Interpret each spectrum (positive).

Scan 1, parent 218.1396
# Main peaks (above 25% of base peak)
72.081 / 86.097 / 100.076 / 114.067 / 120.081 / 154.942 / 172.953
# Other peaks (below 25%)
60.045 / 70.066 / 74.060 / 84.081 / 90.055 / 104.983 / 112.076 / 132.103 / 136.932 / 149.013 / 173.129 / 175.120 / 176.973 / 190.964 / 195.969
Best ion formula, uncertain: C10H20NO4+. Confidence 0.54. tR 0.9 min.
Peak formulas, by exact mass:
- 60.045 = C2H6NO+
- 70.066 = C4H8N+
- 72.081 = C4H10N+
- 74.060 = C3H8NO+
- 84.081 = C5H10N+
- 86.097 = C5H12N+
- 90.055 = C3H8NO2+
- 100.076 = C5H10NO+
- 112.076 = C6H10NO+
- 120.081 = C8H10N+ (loss of C2H10O4)
- 132.103 = C6H14NO2+ (loss of C4H6O2)

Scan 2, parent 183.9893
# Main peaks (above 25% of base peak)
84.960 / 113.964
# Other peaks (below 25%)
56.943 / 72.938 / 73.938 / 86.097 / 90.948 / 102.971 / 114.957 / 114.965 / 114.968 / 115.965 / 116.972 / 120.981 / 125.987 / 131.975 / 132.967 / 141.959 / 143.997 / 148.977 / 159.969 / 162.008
Likely inorganic or metal-containing ion. Confidence 0.80. tR 0.9 min.

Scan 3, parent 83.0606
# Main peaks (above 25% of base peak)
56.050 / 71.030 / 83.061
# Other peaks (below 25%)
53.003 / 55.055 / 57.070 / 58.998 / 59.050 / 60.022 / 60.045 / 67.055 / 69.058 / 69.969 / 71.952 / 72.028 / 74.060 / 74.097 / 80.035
Likely formula C4H6N2 ([M+H]+, ion C4H7N2+). tR 0.9 min.

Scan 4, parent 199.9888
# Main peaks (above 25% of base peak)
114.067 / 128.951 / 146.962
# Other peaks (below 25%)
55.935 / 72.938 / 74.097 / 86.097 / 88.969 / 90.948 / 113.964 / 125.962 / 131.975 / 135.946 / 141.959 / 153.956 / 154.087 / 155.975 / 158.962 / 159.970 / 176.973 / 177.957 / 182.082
Likely inorganic or metal-containing ion. Confidence 0.80. tR 1.0 min.

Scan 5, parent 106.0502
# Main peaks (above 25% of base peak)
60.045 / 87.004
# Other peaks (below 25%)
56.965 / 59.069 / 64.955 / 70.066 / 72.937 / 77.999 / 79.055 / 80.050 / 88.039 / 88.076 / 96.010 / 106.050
[M+H]+ of C3H7NO3, probably SERINE, NC(CO)C(=O)O. Class: Carboxylic acids and derivatives. Confidence 0.84. tR 0.9 min.
Peak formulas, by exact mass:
- 60.045 = C2H6NO+ (loss of CH2O2)
- 88.039 = C3H6NO2+ (loss of H2O)
- 106.050 = C3H8NO3+ precursor
Ranked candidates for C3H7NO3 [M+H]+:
- SERINE, NC(CO)C(=O)O (84%)
- not listed (16%)

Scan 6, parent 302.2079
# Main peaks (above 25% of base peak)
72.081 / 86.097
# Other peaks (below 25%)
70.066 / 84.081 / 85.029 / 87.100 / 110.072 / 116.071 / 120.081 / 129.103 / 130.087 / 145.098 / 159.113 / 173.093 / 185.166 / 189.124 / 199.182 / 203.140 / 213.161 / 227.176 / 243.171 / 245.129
Tentatively Val-Ala-Ile, CCC(C)C(NC(=O)C(C)NC(=O)C(N)C(C)C)C(=O)O or a related isomer (C14H27N3O4, [M+H]+). Class: Polypeptides. Confidence 0.51. tR 1.0 min.
Peak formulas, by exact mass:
- 70.066 = C4H8N+
- 72.081 = C4H10N+
- 84.081 = C5H10N+
- 85.029 = C4H5O2+
- 86.097 = C5H12N+
- 110.072 = C5H8N3+
- 116.071 = C5H10NO2+
- 120.081 = C8H10N+
- 129.103 = C6H13N2O+
- 130.087 = C6H12NO2+
- 145.098 = C6H13N2O2+
- 159.113 = C7H15N2O2+
- 173.093 = C7H13N2O3+
- 185.166 = C10H21N2O+
- 189.124 = C8H17N2O3+
- 199.182 = C11H23N2O+
- 213.161 = C11H21N2O2+ (loss of C3H7NO2)
- 227.176 = C12H23N2O2+ (loss of C2H5NO2)
- 243.171 = C12H23N2O3+ (loss of C2H5NO)

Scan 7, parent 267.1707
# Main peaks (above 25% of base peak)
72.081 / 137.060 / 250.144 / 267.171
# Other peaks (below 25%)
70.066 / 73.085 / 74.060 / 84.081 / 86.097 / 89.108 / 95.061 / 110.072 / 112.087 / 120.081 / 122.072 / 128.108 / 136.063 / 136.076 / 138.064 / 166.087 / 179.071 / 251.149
Tentatively COc1cc(CCC(=O)NCCCCN)ccc1O (C14H22N2O3, [M+H]+). Class: Phenols. Confidence 0.60. tR 1.0 min.
Peak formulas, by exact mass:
- 70.066 = C4H8N+
- 72.081 = C4H10N+
- 74.060 = C3H8NO+
- 84.081 = C5H10N+
- 86.097 = C5H12N+
- 95.061 = C5H7N2+
- 120.081 = C8H10N+
- 128.108 = C7H14NO+
- 136.063 = C7H8N2O+•
- 136.076 = C8H10NO+
- 137.060 = C8H9O2+
- 166.087 = C9H12NO2+
- 179.071 = C10H11O3+ (loss of C4H12N2)
- 250.144 = C14H20NO3+ (loss of NH3)
- 267.171 = C14H23N2O3+ precursor
Ranked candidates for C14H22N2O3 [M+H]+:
- COc1cc(CCC(=O)NCCCCN)ccc1O (60%)
- COc1ccc(CCC(=O)NCCCCN)cc1O (in silico) (4%)
- not listed (36%)

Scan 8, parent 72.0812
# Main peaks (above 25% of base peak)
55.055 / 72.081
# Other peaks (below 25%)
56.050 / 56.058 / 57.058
Best ion formula, uncertain: C4H10N+. Confidence 0.87. tR 1.0 min.
Peak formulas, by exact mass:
- 55.055 = C4H7+ (loss of NH3)
- 72.081 = C4H10N+ precursor

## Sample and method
Source: Mus musculus
MS platform: Q-Exactive
This injection: material: feces
Title: assorted dataset
Tags: hypoxia atherosclerosis sleep apnea
Accession: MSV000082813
